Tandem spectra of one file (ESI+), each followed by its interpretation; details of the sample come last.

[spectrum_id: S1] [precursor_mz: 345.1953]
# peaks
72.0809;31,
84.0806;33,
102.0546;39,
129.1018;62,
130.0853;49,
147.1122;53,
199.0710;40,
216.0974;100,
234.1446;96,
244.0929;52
Small ions: 147.1122 C6H15N2O2+, 102.0546 C4H8NO2+, 84.0806 C5H10N+, 72.0809 C4H10N+. Possible markers: 84.0806 (lysine or pipecolate immonium). It comes off at 0.6 min.

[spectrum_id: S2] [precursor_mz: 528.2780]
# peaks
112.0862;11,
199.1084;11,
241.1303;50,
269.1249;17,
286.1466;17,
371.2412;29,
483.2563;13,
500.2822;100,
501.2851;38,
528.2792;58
Losses from the precursor: CO to 500.2822. Small ions: 112.0862 C5H10N3+. It comes off at 0.6 min.

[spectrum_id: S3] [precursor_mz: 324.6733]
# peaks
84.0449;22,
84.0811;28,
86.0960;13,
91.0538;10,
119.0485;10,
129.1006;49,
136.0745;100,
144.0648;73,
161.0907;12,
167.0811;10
Small ions: 91.0538 C7H7+, 86.0960 C5H12N+, 84.0811 C5H10N+, 84.0449 C4H6NO+. Possible markers: 84.0811 (lysine or pipecolate immonium), 84.0449 (glutamate or glutamine fragment). It comes off at 0.6 min.

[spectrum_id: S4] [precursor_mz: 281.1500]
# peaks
72.0807;15 = C4H10N+,
91.0542;10 = C7H7+,
119.0486;18 = C8H7O+,
123.0433;8 = C7H7O2+,
129.1017;6 = C6H13N2O+,
136.0751;100 = C8H10NO+,
137.0776;7,
147.0430;5,
165.0540;15 = C9H9O3+,
182.0805;10 = C9H12NO3+ loss of C5H9NO
Likely formula C14H20N2O4 ([M+H]+, ion C14H21N2O4+). Class: Carboxylic acids and derivatives. It comes off at 0.7 min.
Possible structures for C14H20N2O4 [M+H]+ (probability): Val-Tyr, CC(C)C(N)C(=O)NC(Cc1ccc(O)cc1)C(=O)O 30%; CCCC(N)C(=O)NC(Cc1ccc(O)cc1)C(=O)O 4%; none of these 66%

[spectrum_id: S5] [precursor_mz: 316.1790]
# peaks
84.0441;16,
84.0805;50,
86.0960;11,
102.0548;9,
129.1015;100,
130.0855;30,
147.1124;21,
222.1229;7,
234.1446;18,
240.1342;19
Formula candidates: C16H22N5O2+ (77% of fragment height). Small ions: 147.1124 C6H15N2O2+, 102.0548 C4H8NO2+, 86.0960 C5H12N+, 84.0805 C5H10N+, 84.0441 C4H6NO+. Possible markers: 84.0805 (lysine or pipecolate immonium), 84.0441 (glutamate or glutamine fragment). It comes off at 0.7 min.

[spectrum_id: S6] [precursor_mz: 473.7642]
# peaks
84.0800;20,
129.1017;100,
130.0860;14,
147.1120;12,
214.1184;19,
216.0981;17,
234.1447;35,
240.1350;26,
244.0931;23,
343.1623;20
Small ions: 147.1120 C6H15N2O2+, 84.0800 C5H10N+. Possible markers: 84.0800 (lysine or pipecolate immonium). It comes off at 0.7 min.

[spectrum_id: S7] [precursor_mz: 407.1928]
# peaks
70.0652;21 = C4H8N+,
115.0861;54 = C5H11N2O+,
136.0751;37 = C8H10NO+,
165.0543;20 = C9H9O3+,
182.0811;49 = C9H12NO3+,
198.1236;41 = C9H16N3O2+,
226.1186;34 = C10H16N3O3+,
247.1082;46 = C13H15N2O3+,
292.1292;100 = C14H18N3O4+,
293.1142;56 = C14H17N2O5+
Likely Pro-Gln-Tyr, NC(=O)CCC(NC(=O)C1CCCN1)C(=O)NC(Cc1ccc(O)cc1)C(=O)O or a close isomer (C19H26N4O6, [M+H]+). Class: Polypeptides. It comes off at 0.8 min.
Possible structures for C19H26N4O6 [M+H]+ (probability): Pro-Gln-Tyr, NC(=O)CCC(NC(=O)C1CCCN1)C(=O)NC(Cc1ccc(O)cc1)C(=O)O 79%; none of these 21%

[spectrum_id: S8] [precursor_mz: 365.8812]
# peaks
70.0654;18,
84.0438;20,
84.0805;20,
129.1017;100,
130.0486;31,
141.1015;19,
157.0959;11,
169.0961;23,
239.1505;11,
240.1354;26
Small ions: 84.0805 C5H10N+, 84.0438 C4H6NO+, 70.0654 C4H8N+. Possible markers: 84.0805 (lysine or pipecolate immonium), 84.0438 (glutamate or glutamine fragment), 70.0654 (proline immonium). It comes off at 0.8 min.

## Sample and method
Species: Mus musculus
Mass spectrometer: impact
Study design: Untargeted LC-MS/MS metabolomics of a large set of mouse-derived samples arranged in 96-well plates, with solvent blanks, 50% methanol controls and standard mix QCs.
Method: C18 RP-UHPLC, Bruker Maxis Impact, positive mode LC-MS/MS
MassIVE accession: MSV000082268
